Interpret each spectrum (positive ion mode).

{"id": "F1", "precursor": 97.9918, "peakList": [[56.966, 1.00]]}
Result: Reads as inorganic or metal-containing ion. A better scan would help confirm this. RT 17.5 min. CE 35.

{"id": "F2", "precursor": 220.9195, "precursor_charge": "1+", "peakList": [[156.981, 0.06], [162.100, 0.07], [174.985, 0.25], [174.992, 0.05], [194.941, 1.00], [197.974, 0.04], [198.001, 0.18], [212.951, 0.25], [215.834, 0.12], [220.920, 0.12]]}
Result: Reads as inorganic or metal-containing ion. The spectrum may be mixed. RT 17.5 min. CE 35.

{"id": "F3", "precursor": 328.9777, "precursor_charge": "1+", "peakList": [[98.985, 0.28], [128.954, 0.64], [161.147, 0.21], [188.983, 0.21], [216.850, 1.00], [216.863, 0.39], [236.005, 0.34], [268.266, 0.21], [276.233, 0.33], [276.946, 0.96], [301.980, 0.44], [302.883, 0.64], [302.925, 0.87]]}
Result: Reads as inorganic or metal-containing ion. RT 17.5 min. CE 35.

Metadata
Acquired on: Q Exactive
Preparation in this study: Particulate cells on PVDF filters extracted by mechanical and chemical disruption; ZIC-pHILIC column, polarity switching, Q Exactive HF-X Orbitrap, DDA, 60,000 resolution, m/z 60-900.
Method: HILIC positive mode DDA
Run type: pooled QC
Sample: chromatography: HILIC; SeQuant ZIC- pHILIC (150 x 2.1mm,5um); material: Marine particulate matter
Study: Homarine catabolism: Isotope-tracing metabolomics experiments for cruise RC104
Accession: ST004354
